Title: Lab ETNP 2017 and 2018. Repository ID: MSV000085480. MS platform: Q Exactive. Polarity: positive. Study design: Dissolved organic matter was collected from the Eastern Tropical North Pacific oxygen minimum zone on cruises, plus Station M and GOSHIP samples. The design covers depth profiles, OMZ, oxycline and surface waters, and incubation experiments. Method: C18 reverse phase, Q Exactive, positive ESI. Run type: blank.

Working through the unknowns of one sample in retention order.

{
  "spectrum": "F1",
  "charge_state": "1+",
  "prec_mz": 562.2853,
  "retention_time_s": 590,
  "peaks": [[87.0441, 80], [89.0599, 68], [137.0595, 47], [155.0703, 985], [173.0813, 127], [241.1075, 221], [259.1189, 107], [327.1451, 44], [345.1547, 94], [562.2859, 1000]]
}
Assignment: Fragments with one fitting formula: 155.0703 C8H11O3+, 89.0599 C4H9O2+, 87.0441 C4H7O2+. No confident formula. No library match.

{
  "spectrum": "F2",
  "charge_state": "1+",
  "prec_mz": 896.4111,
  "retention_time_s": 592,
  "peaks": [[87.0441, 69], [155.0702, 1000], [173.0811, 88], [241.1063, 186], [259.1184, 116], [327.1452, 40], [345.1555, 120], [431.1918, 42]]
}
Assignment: [M+NH4]+ of C40H62O21, probably CC(O)CC(=O)OC(C)CC(=O)OC(C)CC(=O)OC(C)CC(=O)OC(C)CC(=O)OC(C)CC(=O)OC(C)CC(=O)OC(C)CC(=O)OC(C)CC(=O)OC(C)CC(=O)O. Likely class: Carboxylic acids and derivatives.
Fragment ions: m/z 87.0441 C4H7O2+; m/z 155.0702 C8H11O3+; m/z 173.0811 C8H13O4+; m/z 241.1063 C12H17O5+; m/z 259.1184 C12H19O6+; m/z 327.1452 C16H23O7+; m/z 345.1555 C16H25O8+; m/z 431.1918 C20H31O10+
Possible structures for C40H62O21 [M+NH4]+ (probability): CC(O)CC(=O)OC(C)CC(=O)OC(C)CC(=O)OC(C)CC(=O)OC(C)CC(=O)OC(C)CC(=O)OC(C)CC(=O)OC(C)CC(=O)OC(C)CC(=O)OC(C)CC(=O)O, p=71%; none of these, p=29%

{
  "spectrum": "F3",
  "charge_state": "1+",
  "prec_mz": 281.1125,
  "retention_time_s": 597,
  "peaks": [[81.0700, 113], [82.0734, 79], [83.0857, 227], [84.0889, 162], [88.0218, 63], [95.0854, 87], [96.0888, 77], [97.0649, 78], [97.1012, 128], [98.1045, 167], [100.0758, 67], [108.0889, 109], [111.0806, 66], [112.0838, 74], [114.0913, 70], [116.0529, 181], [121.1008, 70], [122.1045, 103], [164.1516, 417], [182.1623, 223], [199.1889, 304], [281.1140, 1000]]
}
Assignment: Fragments with one fitting formula: 121.1008 C9H13+, 114.0913 C6H12NO+, 111.0806 C7H11O+, 100.0758 C5H10NO+, 97.1012 C7H13+, 97.0649 C6H9O+, 95.0854 C7H11+, 83.0857 C6H11+, 81.0700 C6H9+. No confident formula. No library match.
